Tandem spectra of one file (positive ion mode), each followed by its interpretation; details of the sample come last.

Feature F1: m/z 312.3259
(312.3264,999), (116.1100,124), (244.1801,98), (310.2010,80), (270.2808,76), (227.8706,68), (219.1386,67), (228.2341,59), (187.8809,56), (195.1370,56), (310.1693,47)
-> Best ion formula, uncertain: C20H42NO+. tR 8.6 min.

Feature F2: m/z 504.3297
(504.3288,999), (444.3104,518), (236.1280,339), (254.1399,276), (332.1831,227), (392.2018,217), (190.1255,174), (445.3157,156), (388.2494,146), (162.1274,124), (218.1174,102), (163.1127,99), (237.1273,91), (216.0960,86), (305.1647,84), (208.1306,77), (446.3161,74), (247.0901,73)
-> Best ion formula, uncertain: C27H47NNaO6+. tR 7.6 min.
Peaks:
m/z 162.1274 C11H16N+
m/z 163.1127 C11H15O+
m/z 208.1306 C10H19NNaO2+
m/z 218.1174 C13H16NO2+
m/z 236.1280 C13H18NO3+
m/z 237.1273 C17H17O+
m/z 254.1399 C13H20NO4+
m/z 332.1831 C17H27NNaO4+
m/z 392.2018 C19H31NNaO6+
m/z 504.3288 C27H47NNaO6+ precursor

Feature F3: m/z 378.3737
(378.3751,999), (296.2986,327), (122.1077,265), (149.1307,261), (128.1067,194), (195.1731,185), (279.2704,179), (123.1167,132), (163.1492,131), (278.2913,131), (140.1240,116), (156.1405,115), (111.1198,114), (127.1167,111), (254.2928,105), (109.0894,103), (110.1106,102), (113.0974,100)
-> Best ion formula, uncertain: C25H48NO+. A better scan would help confirm this. tR 8.7 min.

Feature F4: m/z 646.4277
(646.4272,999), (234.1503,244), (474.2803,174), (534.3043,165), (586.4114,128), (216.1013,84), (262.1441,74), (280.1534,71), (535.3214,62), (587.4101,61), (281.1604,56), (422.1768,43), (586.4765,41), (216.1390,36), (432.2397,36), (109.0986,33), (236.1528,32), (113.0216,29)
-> Neutral losses: C2H4O2 to 586.4114. Formula candidates: C35H61NNaO8+ 0.09. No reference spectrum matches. tR 8.3 min.

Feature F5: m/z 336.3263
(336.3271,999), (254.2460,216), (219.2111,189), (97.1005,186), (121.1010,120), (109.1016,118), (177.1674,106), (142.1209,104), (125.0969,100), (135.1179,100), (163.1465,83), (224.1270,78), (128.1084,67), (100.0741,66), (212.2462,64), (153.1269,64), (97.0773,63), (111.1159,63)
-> Best ion formula, uncertain: C22H42NO+. tR 7.9 min.
Peaks:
m/z 97.1005 C7H13+
m/z 109.1016 C8H13+
m/z 111.1159 C8H15+
m/z 121.1010 C9H13+
m/z 125.0969 C8H13O+
m/z 128.1084 C7H14NO+
m/z 135.1179 C10H15+
m/z 153.1269 C10H17O+
m/z 219.2111 C16H27+
m/z 254.2460 C16H32NO+
m/z 336.3271 C22H42NO+ precursor

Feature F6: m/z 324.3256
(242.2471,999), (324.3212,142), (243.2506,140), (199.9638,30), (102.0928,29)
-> Ion C21H42NO+, likely [M+H]+ of C21H41NO; structure open. A better scan would help confirm this. tR 8.0 min.
Peaks:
m/z 242.2471 C15H32NO+

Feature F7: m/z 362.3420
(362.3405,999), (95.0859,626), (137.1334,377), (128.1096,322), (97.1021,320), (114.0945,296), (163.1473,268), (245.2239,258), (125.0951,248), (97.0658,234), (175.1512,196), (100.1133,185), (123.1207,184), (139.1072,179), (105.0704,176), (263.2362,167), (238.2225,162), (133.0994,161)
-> Composition C24H44NO+; not identified further. tR 8.1 min.

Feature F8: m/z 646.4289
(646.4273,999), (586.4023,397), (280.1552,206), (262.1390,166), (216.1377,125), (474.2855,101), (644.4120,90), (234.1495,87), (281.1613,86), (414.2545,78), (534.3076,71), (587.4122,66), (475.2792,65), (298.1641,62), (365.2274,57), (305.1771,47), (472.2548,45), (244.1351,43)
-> Best ion formula, uncertain: C35H61NNaO8+. tR 8.4 min.
Peaks:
m/z 234.1495 C14H20NO2+
m/z 244.1351 C15H18NO2+
m/z 280.1552 C15H22NO4+
m/z 365.2274 C19H34NaO5+
m/z 474.2855 C25H41NNaO6+
m/z 534.3076 C27H45NNaO8+
m/z 587.4122 C33H58NNaO6+•
m/z 646.4273 C35H61NNaO8+ precursor

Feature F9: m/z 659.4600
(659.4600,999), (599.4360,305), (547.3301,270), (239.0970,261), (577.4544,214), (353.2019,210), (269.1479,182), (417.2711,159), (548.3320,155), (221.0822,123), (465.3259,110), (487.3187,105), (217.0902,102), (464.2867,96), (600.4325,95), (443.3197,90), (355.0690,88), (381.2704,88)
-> Best ion formula, uncertain: C36H64N2NaO7+. The call may need more than this one scan. tR 8.6 min.
Peaks:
m/z 217.0902 C16H11N+•
m/z 221.0822 C12H13O4+
m/z 381.2704 C19H38N2NaO4+
m/z 417.2711 C22H38N2NaO4+
m/z 599.4360 C34H60N2NaO5+
m/z 600.4325 C35H61NaO6+•
m/z 659.4600 C36H64N2NaO7+ precursor

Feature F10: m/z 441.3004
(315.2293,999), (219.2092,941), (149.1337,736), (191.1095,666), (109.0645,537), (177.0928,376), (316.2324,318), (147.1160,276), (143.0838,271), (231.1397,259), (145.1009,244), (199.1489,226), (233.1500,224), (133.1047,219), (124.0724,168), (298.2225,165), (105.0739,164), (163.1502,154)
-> Best ion formula, uncertain: C28H41O4+. This ion alone may not settle the call. tR 7.8 min.

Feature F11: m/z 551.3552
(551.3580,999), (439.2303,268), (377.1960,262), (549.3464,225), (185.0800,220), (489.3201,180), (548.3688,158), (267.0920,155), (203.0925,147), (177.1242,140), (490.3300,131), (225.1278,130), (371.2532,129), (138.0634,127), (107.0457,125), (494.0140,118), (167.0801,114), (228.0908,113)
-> Best ion formula, uncertain: C29H52NaO8+. A better scan would help confirm this. tR 8.2 min.

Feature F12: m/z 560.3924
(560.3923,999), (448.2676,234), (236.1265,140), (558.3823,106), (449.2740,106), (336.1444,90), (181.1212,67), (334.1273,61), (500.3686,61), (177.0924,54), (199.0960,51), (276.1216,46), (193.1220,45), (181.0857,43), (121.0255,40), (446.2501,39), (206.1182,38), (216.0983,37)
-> Ion C31H55NNaO6+, likely [M+Na]+ of C31H55NO6; structure open. A better scan would help confirm this. tR 8.3 min.
Peaks:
m/z 121.0255 C5H6NaO2+
m/z 177.0924 C11H13O2+
m/z 181.0857 C10H13O3+
m/z 193.1220 C12H17O2+
m/z 199.0960 C10H15O4+
m/z 206.1182 C12H16NO2+
m/z 216.0983 C11H15NNaO2+
m/z 334.1273 C15H21NNaO6+
m/z 336.1444 C15H23NNaO6+
m/z 446.2501 C23H37NNaO6+
m/z 448.2676 C23H39NNaO6+
m/z 449.2740 C23H40NNaO6+•
m/z 500.3686 C29H51NNaO4+
m/z 560.3923 C31H55NNaO6+ precursor

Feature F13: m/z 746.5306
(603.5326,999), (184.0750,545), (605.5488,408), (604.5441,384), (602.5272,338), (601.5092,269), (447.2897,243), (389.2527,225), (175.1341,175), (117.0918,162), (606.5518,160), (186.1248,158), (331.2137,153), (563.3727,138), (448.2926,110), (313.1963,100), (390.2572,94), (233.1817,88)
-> Fragments with one fitting formula: 117.0918 C6H13O2+. Formula candidates: C40H77NO9P+ 0.35. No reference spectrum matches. tR 8.6 min.

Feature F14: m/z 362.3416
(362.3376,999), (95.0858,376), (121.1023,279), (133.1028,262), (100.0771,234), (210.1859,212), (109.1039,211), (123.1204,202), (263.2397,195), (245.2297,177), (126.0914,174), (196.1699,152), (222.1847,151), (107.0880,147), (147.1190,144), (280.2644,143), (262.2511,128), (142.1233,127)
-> Fragments with one fitting formula: 121.1023 C9H13+, 95.0858 C7H11+. Formula: undetermined. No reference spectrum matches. tR 8.1 min.

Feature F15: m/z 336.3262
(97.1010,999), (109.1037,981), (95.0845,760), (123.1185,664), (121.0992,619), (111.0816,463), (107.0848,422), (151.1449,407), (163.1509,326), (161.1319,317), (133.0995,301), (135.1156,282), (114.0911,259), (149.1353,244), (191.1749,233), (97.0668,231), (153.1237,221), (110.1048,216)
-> Best ion formula, uncertain: C22H42NO+. Much of the strong signal is not assigned to this ion. tR 8.0 min.

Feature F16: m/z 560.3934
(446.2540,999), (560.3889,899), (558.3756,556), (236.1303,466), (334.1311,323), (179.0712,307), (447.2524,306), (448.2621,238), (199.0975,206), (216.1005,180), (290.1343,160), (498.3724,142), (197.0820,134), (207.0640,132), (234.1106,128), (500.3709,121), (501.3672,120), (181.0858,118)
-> Ion C31H55NNaO6+, likely [M+Na]+ of C31H55NO6; structure open. A better scan would help confirm this. tR 8.4 min.
Peaks:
m/z 179.0712 C10H11O3+
m/z 181.0858 C10H13O3+
m/z 197.0820 C10H13O4+
m/z 199.0975 C10H15O4+
m/z 234.1106 C11H17NNaO3+
m/z 290.1343 C14H21NNaO4+
m/z 446.2540 C23H37NNaO6+
m/z 500.3709 C29H51NNaO4+
m/z 560.3889 C31H55NNaO6+ precursor

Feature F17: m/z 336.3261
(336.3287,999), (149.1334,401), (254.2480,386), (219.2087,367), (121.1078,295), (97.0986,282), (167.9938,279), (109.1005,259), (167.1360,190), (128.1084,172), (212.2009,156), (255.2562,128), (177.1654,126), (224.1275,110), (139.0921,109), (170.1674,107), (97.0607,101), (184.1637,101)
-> Best ion formula, uncertain: C22H42NO+. tR 7.9 min.

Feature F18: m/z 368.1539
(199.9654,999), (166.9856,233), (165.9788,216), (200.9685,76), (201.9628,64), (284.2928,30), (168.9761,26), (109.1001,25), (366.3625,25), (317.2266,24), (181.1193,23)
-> Best ion formula, uncertain: C19H30NS3+. Much of the strong signal is not assigned to this ion. tR 8.7 min.

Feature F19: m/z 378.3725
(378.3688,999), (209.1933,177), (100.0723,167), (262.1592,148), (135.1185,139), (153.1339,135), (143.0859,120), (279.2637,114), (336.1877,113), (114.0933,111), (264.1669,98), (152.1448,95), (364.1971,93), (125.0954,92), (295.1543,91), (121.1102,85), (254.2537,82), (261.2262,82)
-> Fragments with one fitting formula: 152.1448 C10H18N+, 143.0859 C11H11+. Formula: undetermined. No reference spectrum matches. tR 8.7 min.

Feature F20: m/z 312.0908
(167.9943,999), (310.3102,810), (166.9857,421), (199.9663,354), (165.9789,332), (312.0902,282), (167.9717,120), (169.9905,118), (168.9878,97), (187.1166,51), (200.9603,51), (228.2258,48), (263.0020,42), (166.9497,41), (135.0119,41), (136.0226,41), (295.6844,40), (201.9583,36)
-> Ion C15H22NS3+, likely [M+H]+ of C15H21NS3; structure open. Likely class: Benzothiazoles. tR 8.2 min.
Structure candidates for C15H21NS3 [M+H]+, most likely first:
2-(octyldisulfanyl)-1,3-benzothiazole, CCCCCCCCSSc1nc2ccccc2s1, p=44%
2-(2-ethylhexyldisulfanyl)-1,3-benzothiazole, CCCCC(CC)CSSc1nc2ccccc2s1, p=7%
something else, p=49%
Peaks:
m/z 136.0226 C7H6NS+
m/z 165.9789 C7H4NS2+
m/z 166.9857 C7H5NS2+•
m/z 167.9943 C7H6NS2+
m/z 199.9663 C7H6NS3+
m/z 312.0902 C15H22NS3+ precursor

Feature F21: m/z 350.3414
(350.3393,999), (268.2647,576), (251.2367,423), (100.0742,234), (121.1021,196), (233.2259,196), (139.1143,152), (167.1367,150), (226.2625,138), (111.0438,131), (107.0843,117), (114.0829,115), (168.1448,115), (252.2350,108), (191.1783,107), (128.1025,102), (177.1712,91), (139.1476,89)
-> Best ion formula, uncertain: C23H44NO+. tR 8.2 min.

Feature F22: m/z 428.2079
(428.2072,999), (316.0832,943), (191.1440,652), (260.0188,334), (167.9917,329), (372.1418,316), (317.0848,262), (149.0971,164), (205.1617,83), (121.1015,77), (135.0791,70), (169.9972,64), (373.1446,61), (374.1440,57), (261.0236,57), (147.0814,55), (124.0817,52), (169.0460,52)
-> Ion C25H34NOS2+, likely [M+H]+ of C25H33NOS2; structure open. Likely class: Benzothiazoles. tR 8.6 min.
Peaks:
m/z 121.1015 C9H13+
m/z 147.0814 C10H11O+
m/z 149.0971 C10H13O+
m/z 191.1440 C13H19O+
m/z 205.1617 C11H25OS+
m/z 260.0188 C13H10NOS2+
m/z 316.0832 C17H18NOS2+
m/z 428.2072 C25H34NOS2+ precursor

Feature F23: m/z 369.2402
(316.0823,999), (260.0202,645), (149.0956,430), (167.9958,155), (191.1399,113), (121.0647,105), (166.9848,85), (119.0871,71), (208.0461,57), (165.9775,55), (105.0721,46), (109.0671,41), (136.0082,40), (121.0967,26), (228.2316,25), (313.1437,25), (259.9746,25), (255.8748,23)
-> Best ion formula, uncertain: C22H34NaO3+. This ion alone may not settle the call. Much of the strong signal is not assigned to this ion. tR 7.8 min.

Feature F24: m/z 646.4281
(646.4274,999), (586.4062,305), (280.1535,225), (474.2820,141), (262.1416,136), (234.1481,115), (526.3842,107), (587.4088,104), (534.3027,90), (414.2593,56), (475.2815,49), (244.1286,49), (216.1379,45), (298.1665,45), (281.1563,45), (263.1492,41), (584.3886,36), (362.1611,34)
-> Best ion formula, uncertain: C35H61NNaO8+. tR 8.4 min.
Peaks:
m/z 216.1379 C14H18NO+
m/z 262.1416 C13H21NNaO3+
m/z 263.1492 C12H23O6+
m/z 298.1665 C15H24NO5+
m/z 474.2820 C25H41NNaO6+
m/z 534.3027 C27H45NNaO8+
m/z 584.3886 C33H55NNaO6+
m/z 586.4062 C33H57NNaO6+
m/z 646.4274 C35H61NNaO8+ precursor

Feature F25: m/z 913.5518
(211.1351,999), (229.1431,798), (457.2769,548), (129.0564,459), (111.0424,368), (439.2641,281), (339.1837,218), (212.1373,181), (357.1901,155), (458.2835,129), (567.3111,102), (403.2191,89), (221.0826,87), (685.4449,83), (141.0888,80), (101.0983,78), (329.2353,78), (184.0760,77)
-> Best ion formula, uncertain: C48H81O16+. A better scan would help confirm this. Much of the strong signal is not assigned to this ion. tR 7.9 min.

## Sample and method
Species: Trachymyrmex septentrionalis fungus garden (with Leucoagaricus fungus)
MS platform: maXis
Extract: dichloromethane-methanol 2:1
Material: fungus garden
Health: healthy
Setting: Georgia (colony collection site)
Latitude and longitude as deposited: 33.08 N, 81.77 W
Method: UPLC C18 reversed phase, maXis Q-TOF, ESI positive
Study: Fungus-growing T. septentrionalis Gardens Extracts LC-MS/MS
Keywords: Trachymyrmex septentrionalis
